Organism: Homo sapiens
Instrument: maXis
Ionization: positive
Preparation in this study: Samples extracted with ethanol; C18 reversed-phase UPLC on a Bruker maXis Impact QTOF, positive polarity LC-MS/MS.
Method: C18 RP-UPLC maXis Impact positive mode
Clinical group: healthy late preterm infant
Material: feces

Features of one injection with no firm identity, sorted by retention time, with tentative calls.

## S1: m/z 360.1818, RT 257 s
84.0458 / 9
105.0337 / 79 C7H5O+
106.0373 / 5
126.0228 / 10
126.0546 / 14
138.0546 / 7
144.0668 / 7
159.1181 / 6
163.0759 / 100 C10H11O2+ (C10H15NO3 lost)
164.0794 / 8
Identity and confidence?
Tentatively Di(propylene glycol) dibenzoate, CC(COCC(C)OC(=O)c1ccccc1)OC(=O)c1ccccc1 (C20H22O5, [M+NH4]+). Class: Benzene and substituted derivatives. Estimated probability 0.61.
Possible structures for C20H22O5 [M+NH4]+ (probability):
  Di(propylene glycol) dibenzoate, CC(COCC(C)OC(=O)c1ccccc1)OC(=O)c1ccccc1 0.61
  2-(2-benzoyloxypropoxy)propyl benzoate, CC(COC(=O)c1ccccc1)OCC(C)OC(=O)c1ccccc1 0.14
  2-(1-benzoyloxypropan-2-yloxy)propyl benzoate, CC(COC(=O)c1ccccc1)OC(C)COC(=O)c1ccccc1 0.06
  3-(3-benzoyloxypropoxy)propyl benzoate, O=C(OCCCOCCCOC(=O)c1ccccc1)c1ccccc1 0.04
  none of these 0.15

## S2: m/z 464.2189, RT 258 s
209.1314 / 5
271.1044 / 6
297.1242 / 100 C17H17N2O3+ (C9H13NO2 lost)
298.1259 / 19
299.1366 / 8
332.1736 / 7
390.1883 / 4
404.1953 / 13 C24H26N3O3+ (C2H4O2 lost)
405.1982 / 5
464.2180 / 90 precursor
Best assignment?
C26H30N3O5+; most likely C26H29N3O5 as [M+H]+. No structure assigned. Class: Tetrapyrroles and derivatives. Estimated probability 0.79.

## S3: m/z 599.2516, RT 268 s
285.1246 / 15 C16H17N2O3+
297.1230 / 46 C17H17N2O3+
298.1283 / 12
299.1379 / 13 C17H19N2O3+
313.1191 / 41 C17H17N2O4+
314.1223 / 10
581.2394 / 63 C33H33N4O6+ (H2O lost)
582.2435 / 27
583.2504 / 15
599.2508 / 100 precursor
What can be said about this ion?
C33H35N4O7+; most likely C33H34N4O7 as [M+H]+. No structure assigned. Estimated probability 0.82.
Possible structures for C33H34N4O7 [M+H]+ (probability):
  C=CC1=C(C)C(=Cc2[nH]c(C=C3N=C(C=C4NC(=O)C(CO)=C4C=C)C(C)=C3CCC(=O)O)c(CCC(=O)O)c2C)NC1=O (in silico) 0.05
  C=CC1=C(C)C(=Cc2[nH]c(C=C3N=C(C=C4NC(=O)C(C)=C4C4CO4)C(C)=C3CCC(=O)O)c(CCC(=O)O)c2C)NC1=O (in silico) 0.05
  none of these 0.90

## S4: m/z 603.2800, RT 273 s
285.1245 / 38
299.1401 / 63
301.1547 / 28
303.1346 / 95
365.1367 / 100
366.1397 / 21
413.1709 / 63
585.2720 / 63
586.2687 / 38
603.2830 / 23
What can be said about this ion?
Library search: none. Ranked ion formulas (unconfirmed): C31H40N4NaO7+ 0.12; C31H38F3N4O5+ 0.10.

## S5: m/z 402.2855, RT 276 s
81.0705 / 12 C6H9+
95.0855 / 24 C7H11+
107.0844 / 9
121.1011 / 20 C9H13+
137.1329 / 33 C10H17+
144.1026 / 16 C7H14NO2+
155.1437 / 46 C10H19O+
163.1490 / 32 C12H19+
181.1600 / 11 C12H21O+
402.2861 / 100 precursor
Best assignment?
C21H40NO6+; most likely C21H39NO6 as [M+H]+. No structure assigned. Estimated probability 0.88.

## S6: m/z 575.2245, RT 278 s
261.1103 / 61 C13H18NaO4+
262.1152 / 9
337.1052 / 100 C18H18NaO5+
338.1087 / 19
339.1078 / 2
365.1395 / 2
Identity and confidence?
Ion formula probably C31H36NaO9+. Estimated probability 0.60.

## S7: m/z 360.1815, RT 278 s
81.0700 / 36 C6H9+
85.0277 / 20 C4H5O2+
95.0852 / 100 C7H11+
105.0333 / 80 C7H5O+
137.1321 / 89 C10H17+
138.1358 / 11
155.1439 / 58 C10H19O+
163.0757 / 97 C10H11O2+ (C10H15NO3 lost)
164.0789 / 11
358.2610 / 83
Which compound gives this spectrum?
Ion formula probably C20H26NO5+. Estimated probability 0.60.
Possible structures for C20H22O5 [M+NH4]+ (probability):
  Di(propylene glycol) dibenzoate, CC(COCC(C)OC(=O)c1ccccc1)OC(=O)c1ccccc1 0.29
  2-(2-benzoyloxypropoxy)propyl benzoate, CC(COC(=O)c1ccccc1)OCC(C)OC(=O)c1ccccc1 0.13
  3-(3-benzoyloxypropoxy)propyl benzoate, O=C(OCCCOCCCOC(=O)c1ccccc1)c1ccccc1 0.08
  2-(1-benzoyloxypropan-2-yloxy)propyl benzoate, CC(COC(=O)c1ccccc1)OC(C)COC(=O)c1ccccc1 0.07
  none of these 0.43

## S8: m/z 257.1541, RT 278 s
79.0542 / 16 C6H7+ (C11H14O2 lost)
85.0288 / 89 C4H5O2+ (C13H16 lost)
91.0544 / 21 C7H7+ (C10H14O2 lost)
105.0336 / 24 C7H5O+ (C10H16O lost)
105.0700 / 34 C8H9+ (C9H12O2 lost)
107.0508 / 15
119.0852 / 30 C9H11+ (C8H10O2 lost)
144.1026 / 48
149.0130 / 17
162.1126 / 100
Identity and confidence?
Composition C17H21O2+; not identified further. A better scan would help confirm this. Estimated probability 0.96.

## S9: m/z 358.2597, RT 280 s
81.0701 / 50 C6H9+
85.0287 / 14 C4H5O2+
95.0861 / 78 C7H11+
105.0329 / 38 C7H5O+
137.1327 / 100 C10H17+
138.1362 / 8
144.1020 / 16 C7H14NO2+
155.1432 / 45 C10H19O+
163.0758 / 58 C10H11O2+ (C9H25NO3 lost)
358.2607 / 80 precursor
What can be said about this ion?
C19H36NO5+; most likely C19H35NO5 as [M+H]+. No structure assigned. Estimated probability 0.78.

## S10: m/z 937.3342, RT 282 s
299.1394 / 27 C17H19N2O3+
300.1430 / 5
457.1599 / 7
458.1656 / 1
463.1779 / 1
475.1718 / 100
476.1752 / 26
477.1773 / 4
761.3032 / 2
937.3228 / 2
Which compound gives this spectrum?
[M+H]+ of C45H52N4O18; a weak lead is Bilirubin diglucuronide, C=CC1=C(C)C(=Cc2[nH]c(Cc3[nH]c(C=C4NC(=O)C(C)=C4C=C)c(C)c3CCC(=O)OC3OC(C(=O)O)C(O)C(O)C3O)c(CCC(=O)OC3OC(C(=O)O)C(O)C(O)C3O)c2C)NC1=O or something close to it. Class: Tetrapyrroles and derivatives. Estimated probability 0.52.
Possible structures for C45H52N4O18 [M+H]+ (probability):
  Bilirubin diglucuronide, C=CC1=C(C)C(=Cc2[nH]c(Cc3[nH]c(C=C4NC(=O)C(C)=C4C=C)c(C)c3CCC(=O)OC3OC(C(=O)O)C(O)C(O)C3O)c(CCC(=O)OC3OC(C(=O)O)C(O)C(O)C3O)c2C)NC1=O 0.30
  C=CC1=C(C)C(OC(=O)C2OC(O)C(O)C(O)C2O)=NC1=Cc1[nH]c(Cc2[nH]c(C=C3N=C(OC(=O)C4OC(O)C(O)C(O)C4O)C(C=C)=C3C)c(C)c2CCC(=O)O)c(CCC(=O)O)c1C 0.04
  none of these 0.66

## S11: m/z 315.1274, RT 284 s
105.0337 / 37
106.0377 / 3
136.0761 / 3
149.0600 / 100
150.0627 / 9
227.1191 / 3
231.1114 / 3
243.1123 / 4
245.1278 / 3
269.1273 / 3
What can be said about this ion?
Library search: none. Ranked ion formulas (unconfirmed): C17H20N2O2P+ 0.39.

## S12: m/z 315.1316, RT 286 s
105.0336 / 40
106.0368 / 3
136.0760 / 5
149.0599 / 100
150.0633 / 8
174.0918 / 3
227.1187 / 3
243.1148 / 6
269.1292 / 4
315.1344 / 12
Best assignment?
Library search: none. Ranked ion formulas (unconfirmed): C10H24N2O7P+ 0.09. Low-mass fragments fit 136.0760 C8H10NO+.

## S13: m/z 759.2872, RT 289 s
297.1243 / 31 C17H17N2O3+
298.1262 / 5
473.1573 / 5 C23H25N2O9+
523.2356 / 2
583.2551 / 100
584.2598 / 39
585.2609 / 10
741.2773 / 7 C39H41N4O11+ (H2O lost)
742.2805 / 4
759.2871 / 52 precursor
What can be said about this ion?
C39H43N4O12+; most likely C39H42N4O12 as [M+H]+. No structure assigned. Estimated probability 0.79.

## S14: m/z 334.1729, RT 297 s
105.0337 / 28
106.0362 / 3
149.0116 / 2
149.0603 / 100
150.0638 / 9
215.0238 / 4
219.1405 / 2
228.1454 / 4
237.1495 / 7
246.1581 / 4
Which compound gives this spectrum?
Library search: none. No confident formula.

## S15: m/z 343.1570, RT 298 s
93.0691 / 7 C7H9+
95.0489 / 7 C6H7O+
105.0334 / 100 C7H5O+
106.0362 / 13
161.1321 / 9 C12H17+ (C8H6O5 lost)
163.0760 / 100 C10H11O2+ (C10H12O3 lost)
163.1502 / 8
164.0791 / 8
240.1975 / 16
255.1405 / 8
What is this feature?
Tentatively Di(propylene glycol) dibenzoate, CC(COCC(C)OC(=O)c1ccccc1)OC(=O)c1ccccc1 (C20H22O5, [M+H]+). Class: Benzene and substituted derivatives. Estimated probability 0.58.
Possible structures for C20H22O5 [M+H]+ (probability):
  Di(propylene glycol) dibenzoate, CC(COCC(C)OC(=O)c1ccccc1)OC(=O)c1ccccc1 0.58
  2-(2-benzoyloxypropoxy)propyl benzoate, CC(COC(=O)c1ccccc1)OCC(C)OC(=O)c1ccccc1 0.11
  3-(3-benzoyloxypropoxy)propyl benzoate, O=C(OCCCOCCCOC(=O)c1ccccc1)c1ccccc1 0.10
  2-(1-benzoyloxypropan-2-yloxy)propyl benzoate, CC(COC(=O)c1ccccc1)OC(C)COC(=O)c1ccccc1 0.09
  none of these 0.12

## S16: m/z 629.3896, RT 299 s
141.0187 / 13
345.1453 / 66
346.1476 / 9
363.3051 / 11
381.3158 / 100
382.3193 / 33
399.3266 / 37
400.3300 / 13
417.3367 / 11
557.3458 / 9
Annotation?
C33H57O11+; most likely C33H56O11 as [M+H]+. No structure assigned.

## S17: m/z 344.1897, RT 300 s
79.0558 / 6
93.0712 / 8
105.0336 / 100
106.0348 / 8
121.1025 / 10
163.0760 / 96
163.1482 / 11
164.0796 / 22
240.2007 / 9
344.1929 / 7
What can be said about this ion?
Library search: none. No confident formula. Low-mass fragments fit 163.1482 C12H19+.

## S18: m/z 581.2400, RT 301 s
285.1245 / 14 C16H17N2O3+
286.1303 / 9 C13H20NO6+
287.1400 / 6 C16H19N2O3+
297.1253 / 15 C17H17N2O3+
299.1386 / 18 C17H19N2O3+
508.2119 / 11 C32H30NO5+ (CH3N3O lost)
509.2158 / 15
555.2724 / 7
567.2263 / 13 C32H31N4O6+ (CH2 lost)
581.2413 / 100 precursor
What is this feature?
Ion formula probably C33H33N4O6+. Estimated probability 0.51.

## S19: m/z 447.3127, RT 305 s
129.0921 / 10 C7H13O2+
133.1029 / 9
145.1012 / 16 C11H13+
173.1317 / 9
187.1478 / 10 C14H19+
213.1605 / 13
255.2111 / 17 C19H27+ (C8H16O5 lost)
383.2964 / 10 C26H39O2+ (CH2O2 + H2O lost)
429.3015 / 100 C27H41O4+ (H2O lost)
430.3047 / 32
Which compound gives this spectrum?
C27H43O5+; most likely C27H46O7 as [M+H-2H2O]+. No structure assigned. Estimated probability 0.84.

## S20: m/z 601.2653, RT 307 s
227.1187 / 12 C14H15N2O+
252.1028 / 10 C16H14NO2+
254.0823 / 18 C15H12NO3+
269.1293 / 32 C16H17N2O2+
271.1082 / 25 C15H15N2O3+
285.1245 / 17 C16H17N2O3+
287.1398 / 36 C16H19N2O3+
288.1431 / 11
299.1400 / 100 C17H19N2O3+
300.1436 / 26
Best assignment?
C33H37N4O7+; most likely C33H36N4O7 as [M+H]+. No structure assigned. Class: Tetrapyrroles and derivatives. Estimated probability 0.83.

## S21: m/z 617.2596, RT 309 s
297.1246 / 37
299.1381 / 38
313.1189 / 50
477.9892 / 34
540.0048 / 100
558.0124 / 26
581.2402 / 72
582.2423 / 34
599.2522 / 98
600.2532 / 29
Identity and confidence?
Ion formula probably C33H37N4O8+.

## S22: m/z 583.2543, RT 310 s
267.1128 / 20 C16H15N2O2+
285.1232 / 30 C16H17N2O3+
287.1411 / 30 C16H19N2O3+
297.1242 / 68 C17H17N2O3+
299.1405 / 41 C17H19N2O3+
509.2194 / 23 C30H29N4O4+ (C3H6O2 lost)
567.2272 / 42 C32H31N4O6+ (CH4 lost)
568.2267 / 22
581.2405 / 33
583.2549 / 100 precursor
Best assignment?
Ion formula probably C33H35N4O6+. Class: Tetrapyrroles and derivatives. Estimated probability 0.84.
Possible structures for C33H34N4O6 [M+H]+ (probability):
  C=Cc1c(C=C2NC(=O)C(CCC(=O)O)=C2C)[nH]c(C=c2[nH]c(=CC3=NC(=O)C(CCC(=O)O)=C3C)c(C)c2C=C)c1C 0.07
  C=CC1=C(C)C(=O)NC1=Cc1[nH]c(Cc2[nH]c3c(c2CCC(=O)O)C(C)C2=C(C=C)C(=O)NC2=C3)c(CCC(=O)O)c1C 0.05
  none of these 0.88

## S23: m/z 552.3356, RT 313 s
161.1335 / 16 C12H17+
201.1641 / 25 C15H21+
255.2121 / 19 C19H27+
395.2946 / 81 C27H39O2+ (C3H11NO4S lost)
396.2984 / 23
498.3035 / 32 C30H44NO3S+ (3 H2O lost)
516.3153 / 100 C30H46NO4S+ (2 H2O lost)
517.3171 / 44
534.3256 / 53 C30H48NO5S+ (H2O lost)
535.3293 / 21
Which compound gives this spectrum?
Ion formula probably C30H50NO6S+. A better scan would help confirm this. Estimated probability 0.88.

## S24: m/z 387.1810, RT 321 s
85.0280 / 32 C4H5O2+
93.0703 / 13 C7H9+
105.0704 / 100 C8H9+
106.0734 / 10
109.1011 / 10 C8H13+
121.0641 / 23 C8H9O+
215.0934 / 12
229.1094 / 74
230.1159 / 43
231.1242 / 28 C11H19O5+ (C11H8O lost)
What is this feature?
Ion formula probably C22H27O6+. Estimated probability 0.61.
Possible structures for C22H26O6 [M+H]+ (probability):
  Cc1ccc(C2OC3COC(c4ccc(C)cc4)OC3C(C(O)CO)O2)cc1 0.48
  none of these 0.52

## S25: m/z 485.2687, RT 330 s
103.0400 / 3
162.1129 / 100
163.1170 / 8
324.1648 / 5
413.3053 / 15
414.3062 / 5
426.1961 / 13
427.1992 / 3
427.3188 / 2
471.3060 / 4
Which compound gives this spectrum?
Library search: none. No confident formula. Losses from the precursor: C3H9N to 426.1961. Low-mass fragments fit 162.1129 C7H16NO3+.

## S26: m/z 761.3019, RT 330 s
241.1350 / 5 C15H17N2O+
299.1398 / 36 C17H19N2O3+
300.1459 / 9
457.1604 / 7 C23H25N2O8+
458.1616 / 2
475.1720 / 100 C23H27N2O9+
476.1748 / 25
477.1745 / 5
583.2529 / 2
601.7167 / 2
What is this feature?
[M+H]+ of C39H44N4O12; a weak lead is C=CC1=C(C)C(=Cc2[nH]c(Cc3[nH]c(C=C4NC(=O)C(C)=C4C=C)c(C)c3CCC(=O)O)c(CCC(=O)OC3C(O)OC(C(=O)O)C(O)C3O)c2C)NC1=O or something close to it. Class: Tetrapyrroles and derivatives. Estimated probability 0.52.
Possible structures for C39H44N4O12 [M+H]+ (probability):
  Bilirubin glucuronide, C=CC1=C(C)C(=Cc2[nH]c(Cc3[nH]c(C=C4NC(=O)C(C)=C4C=C)c(C)c3CCC(=O)O)c(CCC(=O)OC3OC(C(=O)O)C(O)C(O)C3O)c2C)NC1=O 0.22
  mono(glucosyluronic acid)bilirubin, C=CC1=C(C)C(=Cc2[nH]c(Cc3[nH]c(C=C4NC(=O)C(C)=C4C=C)c(C)c3CCC(=O)OC3OC(C(=O)O)C(O)C(O)C3O)c(CCC(=O)O)c2C)NC1=O 0.13
  C=CC1=C(C)C(=Cc2[nH]c(Cc3[nH]c(C=C4NC(=O)C(C)=C4C=C)c(C)c3CCC(=O)O)c(CCC(=O)OC3C(O)OC(C(=O)O)C(O)C3O)c2C)NC1=O 0.12
  C=CC1=C(C)C(=Cc2[nH]c(Cc3[nH]c(C=C4NC(=O)C(C)=C4C=C)c(C)c3CCC(=O)OC3C(O)C(O)OC(C(=O)O)C3O)c(CCC(=O)O)c2C)NC1=O 0.04
  C=CC1=C(C)C(=Cc2[nH]c(Cc3[nH]c(C=C4NC(=O)C(C)=C4C=C)c(C)c3CCC(=O)O)c(CCC(=O)OC3C(O)C(O)OC(C(=O)O)C3O)c2C)NC1=O 0.03
  none of these 0.46

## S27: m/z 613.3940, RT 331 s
127.1112 / 11 C8H15O+
141.0188 / 25 C6H5O4+
201.1643 / 11 C15H21+
215.1802 / 9 C16H23+
255.2133 / 11
365.3199 / 28
366.3249 / 12
383.3313 / 100 C27H43O+
384.3366 / 29
399.3287 / 11
What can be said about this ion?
[M+H]+ of C33H56O10; a weak lead is cholestane-3,7,12,25-tetrol-3-glucuronide, CC(CCCC(C)(C)O)C1CCC2C3C(O)CC4CC(OC5OC(C(=O)O)C(O)C(O)C5O)CCC4(C)C3CC(O)C12C or something close to it. Class: Steroids and steroid derivatives. Estimated probability 0.51.
Possible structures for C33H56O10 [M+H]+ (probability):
  cholestane-3,7,12,25-tetrol-3-glucuronide, CC(CCCC(C)(C)O)C1CCC2C3C(O)CC4CC(OC5OC(C(=O)O)C(O)C(O)C5O)CCC4(C)C3CC(O)C12C 0.20
  none of these 0.80

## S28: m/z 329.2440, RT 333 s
84.0444 / 15 C4H6NO+
85.1013 / 3
101.0713 / 3
105.0332 / 28 C7H5O+
129.0661 / 8 C5H9N2O2+
130.0498 / 56 C5H8NO3+ (C12H25NO lost)
147.0775 / 10 C5H11N2O3+ (C12H22O lost)
149.0173 / 3
149.0603 / 100 C9H9O2+ (C8H24N2O2 lost)
200.2022 / 7 C12H26NO+ (C5H7NO3 lost)
Best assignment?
[M+H]+ of C17H32N2O4; a weak lead is 5-amino-2-(dodecanoylamino)-5-oxopentanoic acid, CCCCCCCCCCCC(=O)NC(CCC(N)=O)C(=O)O or something close to it. Estimated probability 0.53.
Possible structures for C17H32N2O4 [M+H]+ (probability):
  5-amino-2-(dodecanoylamino)-5-oxopentanoic acid, CCCCCCCCCCCC(=O)NC(CCC(N)=O)C(=O)O 0.53
  none of these 0.47

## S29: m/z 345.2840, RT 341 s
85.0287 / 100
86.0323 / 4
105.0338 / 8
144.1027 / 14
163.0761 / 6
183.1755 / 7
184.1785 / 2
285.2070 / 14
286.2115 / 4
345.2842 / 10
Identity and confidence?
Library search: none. No confident formula. Low-mass fragments fit 144.1027 C7H14NO2+, 85.0287 C4H5O2+.

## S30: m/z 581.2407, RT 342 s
285.1236 / 59 C16H17N2O3+
297.1237 / 69 C17H17N2O3+
299.1404 / 31 C17H19N2O3+
508.2114 / 35 C32H30NO5+ (CH3N3O lost)
509.2114 / 25
510.2261 / 42 C32H32NO5+ (CHN3O lost)
566.2268 / 100
567.2291 / 35
568.2349 / 21 C32H32N4O6+•
581.2390 / 34 precursor
Which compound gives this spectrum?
C33H33N4O6+; most likely C33H32N4O6 as [M+H]+. No structure assigned. Estimated probability 0.72.

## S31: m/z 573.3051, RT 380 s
98.9844 / 8 H4O4P+
155.0113 / 20 C3H8O5P+
239.2378 / 5 C16H31O+
261.0366 / 3
313.2755 / 100 C19H37O3+
314.2773 / 25
335.0716 / 5
337.1095 / 9
365.1368 / 4
399.3243 / 4
What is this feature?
Likely the lipid LPI 16:0 (C25H49O12P, [M+H]+). Estimated probability 0.89.

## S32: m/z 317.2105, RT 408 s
95.0499 / 2
105.0334 / 38 C7H5O+
106.0368 / 2
149.0113 / 1
149.0600 / 100 C9H9O2+ (C9H21NaO lost)
150.0634 / 11
151.0654 / 1
Best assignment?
Ion formula probably C18H30NaO3+. Another ion of the same compound would help confirm this. Estimated probability 0.68.

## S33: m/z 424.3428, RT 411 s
81.0695 / 7 C6H9+
85.0283 / 98 C4H5O2+
97.1016 / 6 C7H13+
123.1205 / 7
144.1022 / 21 C7H14NO2+
152.9939 / 7
180.9926 / 8
337.2065 / 8
419.1731 / 6
424.3431 / 100 precursor
Which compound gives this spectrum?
Composition C25H46NO4+; not identified further. A better scan would help confirm this. Estimated probability 0.97.

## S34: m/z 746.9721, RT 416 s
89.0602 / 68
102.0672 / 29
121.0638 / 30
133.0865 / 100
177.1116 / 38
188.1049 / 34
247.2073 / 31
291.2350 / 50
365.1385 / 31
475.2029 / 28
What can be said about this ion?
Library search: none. No confident formula. Low-mass fragments fit 133.0865 C6H13O3+, 89.0602 C4H9O2+.
